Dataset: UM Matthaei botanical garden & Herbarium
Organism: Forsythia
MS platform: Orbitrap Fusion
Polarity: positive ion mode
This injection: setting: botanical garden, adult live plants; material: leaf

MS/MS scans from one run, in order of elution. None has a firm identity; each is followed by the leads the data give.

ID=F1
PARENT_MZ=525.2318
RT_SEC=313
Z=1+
69.0706 : 5 C5H9+
81.0705 : 3 C6H9+
109.0294 : 5 C6H5O2+
123.1170 : 3 C9H15+
127.0391 : 7 C6H7O3+
137.0600 : 3 C8H9O2+
151.0753 : 12 C9H11O2+
153.1273 : 8 C10H17O+
165.0546 : 4 C9H9O3+
177.0905 : 4
193.0497 : 21 C10H9O4+
203.0528 : 4 C6H12NaO6+
209.0443 : 6 C10H9O5+
211.0600 : 7 C10H11O5+
245.0627 : 7
259.1663 : 8
261.1828 : 5 C15H26NaO2+
287.0374 : 14 C9H12NaO9+
289.0530 : 76 C9H14NaO9+
345.2402 : 11 C20H34NaO3+ loss of C4H4O8
363.1798 : 15 C18H28NaO6+ loss of C6H10O5
366.1886 : 3
439.2312 : 4 C21H36NaO8+ loss of C3H2O3
463.2306 : 4 C23H36NaO8+ loss of CH2O3
481.2413 : 19 C23H38NaO9+ loss of CO2
507.2213 : 16 C24H36NaO10+ loss of H2O
525.2303 : 100 precursor
ID: C24H38NaO11+; most likely C24H38O11 as [M+Na]+. No structure assigned. A better scan would help confirm this.

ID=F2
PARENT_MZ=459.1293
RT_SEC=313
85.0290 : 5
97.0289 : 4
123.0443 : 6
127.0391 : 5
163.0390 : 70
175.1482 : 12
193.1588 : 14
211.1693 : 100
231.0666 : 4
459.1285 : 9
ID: Best ion formula, uncertain: C23H23O10+.

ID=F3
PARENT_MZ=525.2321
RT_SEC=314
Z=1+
69.0706 : 9 C5H9+
81.0342 : 5 C5H5O+
81.0706 : 5 C6H9+
109.0288 : 7 C6H5O2+
127.0391 : 14 C6H7O3+
135.1170 : 6 C10H15+
147.0442 : 8 C9H7O2+
149.0600 : 4 C9H9O2+
153.1275 : 26 C10H17O+
165.0546 : 8 C9H9O3+
171.1381 : 6 C10H19O2+
191.0340 : 5 C10H7O4+
193.0496 : 49 C10H9O4+
209.0445 : 14 C10H9O5+
211.0602 : 17 C10H11O5+
245.0630 : 9 C8H14NaO7+
259.1670 : 7 C15H24NaO2+
287.0374 : 13 C9H12NaO9+
289.0530 : 100 C9H14NaO9+
315.1840 : 5
333.1698 : 7 C19H25O5+ loss of C5H13NaO6
361.1637 : 5 C18H26NaO6+ loss of C6H12O5
363.1802 : 37
481.2411 : 13 C23H38NaO9+ loss of CO2
507.2213 : 12 C24H36NaO10+ loss of H2O
525.2321 : 100 precursor
ID: C24H38NaO11+; most likely C24H38O11 as [M+Na]+. No structure assigned. A better scan would help confirm this.

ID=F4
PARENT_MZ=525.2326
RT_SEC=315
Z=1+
69.0706 : 9 C5H9+
81.0704 : 4 C6H9+
109.0287 : 6 C6H5O2+
127.0390 : 12 C6H7O3+
135.1169 : 4 C10H15+
147.0442 : 7 C9H7O2+
153.1274 : 19 C10H17O+
165.0543 : 6 C9H9O3+
171.1380 : 4 C10H19O2+
191.0338 : 5 C10H7O4+
193.0496 : 40 C10H9O4+
209.0445 : 10 C10H9O5+
211.0600 : 11 C10H11O5+
245.0627 : 8
259.1667 : 7 C15H24NaO2+
287.0373 : 10 C9H12NaO9+
289.0529 : 100 C9H14NaO9+
333.1693 : 6 C17H26NaO5+ loss of C7H12O6
361.1644 : 4 C18H26NaO6+ loss of C6H12O5
363.1803 : 33
481.2405 : 9 C23H38NaO9+ loss of CO2
507.2224 : 10 C24H36NaO10+ loss of H2O
525.2317 : 82 precursor
ID: C24H38NaO11+; most likely C24H38O11 as [M+Na]+. No structure assigned. A better scan would help confirm this.

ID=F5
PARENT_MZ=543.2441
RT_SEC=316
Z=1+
69.0705 : 14 C5H9+
81.0704 : 8 C6H9+
95.0860 : 9 C7H11+
109.0288 : 10 C6H5O2+
125.1325 : 9 C9H17+
127.0393 : 21 C6H7O3+
137.0598 : 9 C8H9O2+
147.0441 : 12 C9H7O2+
149.0600 : 9 C9H9O2+
153.1274 : 44 C10H17O+
163.0390 : 50 C9H7O3+
165.0549 : 12 C9H9O3+
167.0707 : 9 C9H11O3+
171.1377 : 23 C10H19O2+
193.0496 : 70 C10H9O4+
207.0653 : 42 C11H11O4+
209.0451 : 14 C10H9O5+
211.0600 : 43 C10H11O5+
297.1700 : 11 C16H25O5+
317.1755 : 8 C19H25O4+
319.0821 : 9
363.1082 : 9
363.1798 : 100
379.1760 : 10 C20H27O7+ loss of C6H12O5
489.2129 : 10 C26H33O9+ loss of 3 H2O
507.2219 : 16
525.2338 : 33 C26H37O11+ loss of H2O
543.2385 : 11
ID: Composition C26H39O12+; not identified further.

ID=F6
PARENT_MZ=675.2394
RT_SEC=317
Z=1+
97.0289 : 5 C5H5O2+
127.0393 : 5 C6H7O3+
163.0392 : 5 C9H7O3+
193.0500 : 5 C10H9O4+
285.1236 : 71 C16H17N2O3+
303.1341 : 49 C16H19N2O4+
429.1660 : 30 C22H25N2O7+
447.1764 : 100 C22H27N2O8+
465.1877 : 6 C22H29N2O9+
657.2273 : 15
ID: Best ion formula, uncertain: C32H39N2O14+.

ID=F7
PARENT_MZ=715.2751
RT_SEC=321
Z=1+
137.0598 : 100 C8H9O2+
153.0545 : 8 C8H9O3+
161.0601 : 8 C10H9O2+
163.0390 : 38 C9H7O3+
163.0758 : 9 C10H11O2+
164.0424 : 15
175.0753 : 4 C11H11O2+
177.0549 : 29 C10H9O3+
178.0624 : 4
181.0497 : 6 C9H9O4+
189.0913 : 6 C12H13O2+
233.0806 : 6 C13H13O4+
271.0968 : 5 C16H15O4+
297.1104 : 8
321.1122 : 6 C20H17O4+
322.1205 : 5
325.1431 : 5
339.1224 : 5 C20H19O5+
457.1635 : 5
475.1738 : 15
493.1836 : 5
543.2022 : 9 C32H31O8+ loss of C8H12O4
561.2107 : 18
579.2217 : 12
661.2463 : 5 C40H37O9+ loss of 3 H2O
679.2536 : 11 C40H39O10+ loss of 2 H2O
697.2651 : 21 C40H41O11+ loss of H2O
715.2753 : 5 precursor
ID: C40H43O12+; most likely C40H42O12 as [M+H]+. No structure assigned. Class: Furanoid lignans.

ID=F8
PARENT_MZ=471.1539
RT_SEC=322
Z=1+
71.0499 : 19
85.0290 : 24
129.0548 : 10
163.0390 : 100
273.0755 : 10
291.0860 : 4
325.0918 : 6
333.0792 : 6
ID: By mass alone: 129.0548 C6H9O3+, 85.0290 C4H5O2+, 71.0499 C4H7O+.

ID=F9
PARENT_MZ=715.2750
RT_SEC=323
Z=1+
131.0490 : 5 C9H7O+
137.0598 : 100 C8H9O2+
147.0810 : 10 C10H11O+
153.0550 : 8 C8H9O3+
161.0597 : 7 C10H9O2+
163.0392 : 7 C9H7O3+
163.0753 : 8 C10H11O2+
165.0546 : 6 C9H9O3+
175.0757 : 6 C11H11O2+
177.0548 : 22 C10H9O3+
181.0501 : 4 C9H9O4+
189.0910 : 10 C12H13O2+
233.0807 : 16 C13H13O4+
297.1116 : 5
313.1079 : 7 C18H17O5+
321.1116 : 5
322.1215 : 9
325.1060 : 4
325.1437 : 17 C20H21O4+
337.1080 : 6 C20H17O5+
341.1009 : 5
355.1176 : 7 C20H19O6+
475.1770 : 7 C28H27O7+
493.1862 : 10 C28H29O8+
561.2098 : 7
579.2194 : 7 C39H31O5+ loss of CH12O7
679.2532 : 5 C40H39O10+ loss of 2 H2O
697.2648 : 19 C40H41O11+ loss of H2O
ID: C40H43O12+; most likely C40H42O12 as [M+H]+. No structure assigned. Class: Furanoid lignans.

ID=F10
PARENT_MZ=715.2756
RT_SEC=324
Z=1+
137.0598 : 100 C8H9O2+
147.0807 : 11 C10H11O+
153.0548 : 7 C8H9O3+
161.0599 : 8 C10H9O2+
163.0390 : 7 C9H7O3+
163.0754 : 5 C10H11O2+
165.0546 : 4 C9H9O3+
177.0548 : 26 C10H9O3+
178.0625 : 5
181.0495 : 5 C9H9O4+
189.0912 : 4 C12H13O2+
233.0807 : 7 C13H13O4+
321.1125 : 5 C20H17O4+
322.1194 : 10
325.1433 : 16 C20H21O4+
337.1070 : 6 C20H17O5+
339.1226 : 5 C20H19O5+
355.1180 : 5 C20H19O6+
475.1740 : 5
493.1846 : 4
561.2145 : 11 C32H33O9+ loss of C8H10O3
579.2191 : 9 C39H31O5+ loss of CH12O7
697.2603 : 14
ID: C40H43O12+; most likely C40H42O12 as [M+H]+. No structure assigned. Class: Furanoid lignans.

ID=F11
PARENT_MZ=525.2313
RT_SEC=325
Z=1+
245.0636 : 2 C8H14NaO7+
259.1670 : 3 C15H24NaO2+
261.1825 : 5 C15H26NaO2+
277.1775 : 7 C15H26NaO3+
287.0376 : 3 C9H12NaO9+
289.0530 : 6 C9H14NaO9+
421.2201 : 2 C21H34NaO7+ loss of C3H4O4
437.1769 : 2
439.2308 : 4 C21H36NaO8+ loss of C3H2O3
463.2303 : 6 C23H36NaO8+ loss of CH2O3
481.2411 : 38 C23H38NaO9+ loss of CO2
489.2094 : 3
507.2207 : 11 C24H36NaO10+ loss of H2O
525.2312 : 100 precursor
ID: C24H38NaO11+; most likely C24H38O11 as [M+Na]+. No structure assigned. A better scan would help confirm this.

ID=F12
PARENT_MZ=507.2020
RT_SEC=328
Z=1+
137.0598 : 100 C8H9O2+
149.0594 : 9 C9H9O2+
151.0754 : 38 C9H11O2+
153.0551 : 8 C8H9O3+
161.0593 : 4 C10H9O2+
163.0390 : 62 C9H7O3+
163.0754 : 12 C10H11O2+
165.0912 : 4 C10H13O2+
167.0703 : 10 C9H11O3+
175.0752 : 11 C11H11O2+
183.0653 : 8 C9H11O4+
187.0752 : 8 C12H11O2+
227.1070 : 5 C15H15O2+
253.0869 : 6 C16H13O3+
255.1018 : 11 C16H15O3+
271.0968 : 9 C16H15O4+
279.1023 : 6 C18H15O3+
285.1119 : 25 C17H17O4+
287.1283 : 20 C17H19O4+
311.1270 : 11
323.1272 : 5
337.1447 : 7 C21H21O4+ loss of C8H10O4
365.1369 : 10
371.1493 : 6 C21H23O6+ loss of C8H8O2
383.1484 : 5
461.1942 : 5
471.1787 : 5
489.1921 : 12 C29H29O7+ loss of H2O
ID: C29H31O8+; most likely C29H30O8 as [M+H]+. No structure assigned.

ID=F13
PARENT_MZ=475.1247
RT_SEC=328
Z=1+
69.0342 : 5 C4H5O+
85.0288 : 5 C4H5O2+
97.0289 : 12 C5H5O2+
123.0444 : 11 C7H7O2+
127.0390 : 6 C6H7O3+
133.0285 : 9 C8H5O2+
139.0389 : 4 C7H7O3+
151.0392 : 32 C8H7O3+
163.0390 : 100 C9H7O3+
165.0546 : 9 C9H9O3+
165.0911 : 9 C10H13O2+
245.0810 : 7 C14H13O4+
267.0662 : 6 C16H11O4+
295.0604 : 15 C17H11O5+ loss of C6H12O6
313.0706 : 67 C17H13O6+ loss of C6H10O5
457.1122 : 5
475.1181 : 11
ID: Best ion formula, uncertain: C23H23O11+.

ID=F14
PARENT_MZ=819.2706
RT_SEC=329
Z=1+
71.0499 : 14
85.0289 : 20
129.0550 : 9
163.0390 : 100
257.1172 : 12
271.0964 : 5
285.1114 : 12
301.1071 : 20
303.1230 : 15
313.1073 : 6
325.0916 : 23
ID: By mass alone: 129.0550 C6H9O3+, 85.0289 C4H5O2+, 71.0499 C4H7O+.

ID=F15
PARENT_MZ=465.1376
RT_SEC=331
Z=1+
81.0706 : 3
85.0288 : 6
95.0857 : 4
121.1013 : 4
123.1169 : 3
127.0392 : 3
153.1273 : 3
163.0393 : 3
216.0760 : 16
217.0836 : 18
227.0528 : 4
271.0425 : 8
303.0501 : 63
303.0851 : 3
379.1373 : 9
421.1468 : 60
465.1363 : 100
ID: Neutral losses: C3H2O3 to 379.1373. By mass alone: 121.1013 C9H13+, 95.0857 C7H11+, 85.0288 C4H5O2+.

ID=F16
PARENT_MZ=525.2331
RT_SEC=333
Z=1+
137.0598 : 6 C8H9O2+
149.0961 : 3 C10H13O+
151.0753 : 3 C9H11O2+
203.0532 : 3 C6H12NaO6+
245.0634 : 3 C8H14NaO7+
259.1668 : 5 C15H24NaO2+
261.1824 : 3 C15H26NaO2+
271.0964 : 7 C16H15O4+
277.1780 : 8 C15H26NaO3+
287.0379 : 7 C9H12NaO9+
289.0529 : 28 C9H14NaO9+
289.1544 : 3
345.2390 : 3
421.2223 : 2
439.2306 : 6 C21H36NaO8+ loss of C3H2O3
463.2303 : 7 C23H36NaO8+ loss of CH2O3
481.2413 : 41 C23H38NaO9+ loss of CO2
507.2200 : 17 C24H36NaO10+ loss of H2O
525.2306 : 100 precursor
ID: C24H38NaO11+; most likely C24H38O11 as [M+Na]+. No structure assigned.

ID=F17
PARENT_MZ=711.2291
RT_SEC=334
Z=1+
137.0598 : 16 C8H9O2+
297.0759 : 15
323.0928 : 5
365.1022 : 4
383.1118 : 7
501.1539 : 8
519.1653 : 100
ID: C35H36N4NaO11+; most likely C35H36N4O11 as [M+Na]+. No structure assigned. Class: Tetrapyrroles and derivatives. Another ion of the same compound would help confirm this.

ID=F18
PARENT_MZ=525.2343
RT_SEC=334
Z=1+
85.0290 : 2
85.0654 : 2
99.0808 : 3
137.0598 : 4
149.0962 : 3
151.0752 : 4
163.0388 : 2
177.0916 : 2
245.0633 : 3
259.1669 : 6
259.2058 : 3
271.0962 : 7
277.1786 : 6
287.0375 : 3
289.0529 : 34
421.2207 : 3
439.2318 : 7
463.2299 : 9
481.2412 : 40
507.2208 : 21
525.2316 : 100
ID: Best ion formula, uncertain: C26H37O11+. A better scan would help confirm this.

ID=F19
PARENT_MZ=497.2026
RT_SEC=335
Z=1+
85.0291 : 9 C4H5O2+
104.1073 : 7
109.0286 : 5 C6H5O2+
127.0395 : 10 C6H7O3+
161.0963 : 42 C11H13O+
173.0962 : 42 C12H13O+
175.1119 : 4 C12H15O+
177.0544 : 9 C10H9O3+
184.0730 : 7
213.1276 : 6 C15H17O+
231.1384 : 32 C15H19O2+
249.1486 : 100 C15H21O3+
300.2043 : 4
453.2083 : 5
ID: C24H33O11+; most likely C24H32O11 as [M+H]+. No structure assigned.
